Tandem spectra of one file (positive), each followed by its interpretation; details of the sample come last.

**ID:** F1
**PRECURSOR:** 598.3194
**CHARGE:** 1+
[70.0654,100] = C4H8N+;
[72.0809,5] = C4H10N+;
[84.0814,6] = C5H10N+;
[137.0824,6] = C6H9N4+;
[141.1027,38] = C7H13N2O+;
[145.0967,7] = C6H13N2O2+;
[155.0820,6] = C7H11N2O2+;
[169.0972,87] = C8H13N2O2+;
[181.2132,6];
[187.1079,69] = C8H15N2O3+;
[240.1344,65] = C11H18N3O3+;
[252.1340,5] = C12H18N3O3+;
[258.1444,18] = C11H20N3O4+;
[281.3434,6];
[323.1714,12];
[341.1817,8];
[394.2092,26] = C18H28N5O5+;
[412.2176,24];
[426.2362,23];
[455.2632,6]
ID: Likely formula C26H43N7O9 ([M+H]+, ion C26H44N7O9+). Likely class: Polypeptides. It comes off at 0.6 min.

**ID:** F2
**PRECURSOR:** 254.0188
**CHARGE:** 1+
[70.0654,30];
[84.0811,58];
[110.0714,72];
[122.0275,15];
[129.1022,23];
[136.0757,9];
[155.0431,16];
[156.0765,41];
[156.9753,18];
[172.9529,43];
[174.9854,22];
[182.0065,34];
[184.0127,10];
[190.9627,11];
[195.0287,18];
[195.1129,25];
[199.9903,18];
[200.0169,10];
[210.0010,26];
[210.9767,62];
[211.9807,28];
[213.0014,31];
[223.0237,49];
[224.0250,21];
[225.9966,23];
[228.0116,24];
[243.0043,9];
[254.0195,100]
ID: Unassigned. It comes off at 0.3 min.

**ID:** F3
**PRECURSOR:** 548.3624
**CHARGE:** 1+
[56.0499,3];
[60.0447,4];
[70.0655,100];
[72.0811,39];
[74.0605,3];
[84.0445,12];
[84.0810,30];
[86.0966,83];
[87.0554,13];
[89.0598,24] = C4H9O2+;
[102.0550,9];
[110.0713,13];
[120.0809,12];
[129.1024,35];
[133.0860,16] = C6H13O3+;
[136.0758,3];
[141.1028,5];
[143.1179,16];
[156.0292,13] = C6H6NO4+;
[171.1129,5];
[173.0555,10];
[183.1487,5];
[186.1241,4];
[190.0835,3];
[227.1020,3];
[228.1333,3]
ID: The ion is C24H54NO12+. Likely class: Organooxygen compounds. A better scan would help confirm this. It comes off at 2.9 min.

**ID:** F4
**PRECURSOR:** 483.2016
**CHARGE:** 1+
[70.0655,47] = C4H8N+;
[84.0810,5] = C5H10N+;
[110.0712,100] = C5H8N3+;
[116.0706,9] = C5H10NO2+;
[133.0757,5] = C8H9N2+;
[196.1890,6];
[311.1169,32] = C13H19N4O3S+;
[457.7739,6]
ID: Likely formula C20H30N6O6S ([M+H]+, ion C20H31N6O6S+). Likely class: Carboxylic acids and derivatives. A better scan would help confirm this. It comes off at 0.8 min.
Candidates for C20H30N6O6S [M+H]+, with the chance of each: CSCCC(NC(C)=O)C(=O)NC(Cc1cnc[nH]1)C(=O)N1CCCC1C(=O)NCC(=O)O (in silico) 0.19; not listed 0.81

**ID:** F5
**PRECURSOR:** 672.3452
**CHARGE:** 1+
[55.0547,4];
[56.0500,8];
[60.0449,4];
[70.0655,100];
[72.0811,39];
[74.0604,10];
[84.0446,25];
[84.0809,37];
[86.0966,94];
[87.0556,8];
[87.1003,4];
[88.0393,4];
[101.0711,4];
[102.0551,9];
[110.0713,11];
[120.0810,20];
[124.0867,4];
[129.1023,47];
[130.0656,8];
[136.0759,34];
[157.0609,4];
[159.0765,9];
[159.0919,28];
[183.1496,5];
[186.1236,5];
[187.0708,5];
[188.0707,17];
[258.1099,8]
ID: Low-mass fragments fit 159.0919 C10H11N2+, 159.0765 C6H11N2O3+, 136.0759 C8H10NO+, 130.0656 C9H8N+, 129.1023 C6H13N2O+, 120.0810 C8H10N+, 110.0713 C5H8N3+, 102.0551 C4H8NO2+, 87.0556 C3H7N2O+, 86.0966 C5H12N+, 84.0809 C5H10N+, 84.0446 C4H6NO+, 74.0604 C3H8NO+, 72.0811 C4H10N+, 70.0655 C4H8N+, 56.0500 C3H6N+. Commonly read as 159.0919 (tryptophan immonium), 136.0759 (tyrosine immonium), 120.0810 (phenylalanine immonium), though other structures fit. It comes off at 3.3 min.

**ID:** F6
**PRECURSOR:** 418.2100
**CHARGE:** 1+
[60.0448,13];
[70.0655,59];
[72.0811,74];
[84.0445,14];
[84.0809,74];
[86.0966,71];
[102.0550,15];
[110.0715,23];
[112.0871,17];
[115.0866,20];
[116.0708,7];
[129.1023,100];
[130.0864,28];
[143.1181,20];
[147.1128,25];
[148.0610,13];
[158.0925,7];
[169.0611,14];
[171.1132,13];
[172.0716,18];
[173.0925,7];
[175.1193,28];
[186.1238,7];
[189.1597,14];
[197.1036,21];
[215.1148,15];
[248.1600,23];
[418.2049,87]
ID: Low-mass fragments fit 173.0925 C7H13N2O3+, 172.0716 C6H10N3O3+, 171.1132 C8H15N2O2+, 169.0611 C7H9N2O3+, 158.0925 C6H12N3O2+, 147.1128 C6H15N2O2+, 143.1181 C7H15N2O+, 130.0864 C6H12NO2+, 129.1023 C6H13N2O+, 116.0708 C5H10NO2+, 115.0866 C5H11N2O+, 112.0871 C5H10N3+, 110.0715 C5H8N3+, 102.0550 C4H8NO2+, 86.0966 C5H12N+, 84.0809 C5H10N+, 84.0445 C4H6NO+, 72.0811 C4H10N+, 70.0655 C4H8N+, 60.0448 C2H6NO+. Commonly read as 110.0715 (histidine immonium), 86.0966 (leucine or isoleucine immonium), 84.0809 (lysine or pipecolate immonium), though other structures fit. It comes off at 0.4 min.

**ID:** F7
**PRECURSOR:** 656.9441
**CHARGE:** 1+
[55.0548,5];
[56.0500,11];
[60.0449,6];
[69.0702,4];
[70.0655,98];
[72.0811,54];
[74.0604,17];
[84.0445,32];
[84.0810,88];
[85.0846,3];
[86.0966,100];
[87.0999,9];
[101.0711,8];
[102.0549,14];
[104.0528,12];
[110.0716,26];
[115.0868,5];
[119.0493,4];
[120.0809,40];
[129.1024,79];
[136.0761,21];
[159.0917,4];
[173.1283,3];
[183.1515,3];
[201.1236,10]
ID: Low-mass fragments fit 136.0761 C8H10NO+, 129.1024 C6H13N2O+, 120.0809 C8H10N+, 110.0716 C5H8N3+, 102.0549 C4H8NO2+, 101.0711 C4H9N2O+, 86.0966 C5H12N+, 84.0810 C5H10N+, 84.0445 C4H6NO+, 74.0604 C3H8NO+, 72.0811 C4H10N+, 70.0655 C4H8N+, 60.0449 C2H6NO+, 56.0500 C3H6N+. Commonly read as 136.0761 (tyrosine immonium), 120.0809 (phenylalanine immonium), 110.0716 (histidine immonium), though other structures fit. It comes off at 3.6 min.

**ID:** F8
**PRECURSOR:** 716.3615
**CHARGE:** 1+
[56.0498,6] = C3H6N+;
[70.0655,100] = C4H8N+;
[72.0811,7] = C4H10N+;
[78.9308,5];
[84.0447,10] = C4H6NO+;
[84.0809,52] = C5H10N+;
[86.0966,28] = C5H12N+;
[110.0715,9] = C5H8N3+;
[120.0813,11] = C8H10N+;
[129.1022,49] = C6H13N2O+;
[148.8313,7];
[185.0929,10] = C8H13N2O3+;
[199.1067,6];
[226.1548,9] = C11H20N3O2+;
[372.1038,8] = C14H18N3O9+;
[490.6991,6];
[518.8284,8];
[693.2175,7]
ID: Ion formula probably C34H50N7O10+. It comes off at 2.7 min.

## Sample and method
Organism or sample type: Mus musculus
Instrument: Q Exactive
Preparation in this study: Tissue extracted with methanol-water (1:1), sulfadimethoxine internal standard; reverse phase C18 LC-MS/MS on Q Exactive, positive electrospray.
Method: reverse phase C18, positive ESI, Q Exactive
Material: ileum
Extract: methanol-water (1:1)
Title: ABX 3D Mouse Plates 1-16
Tags: 3DMouse
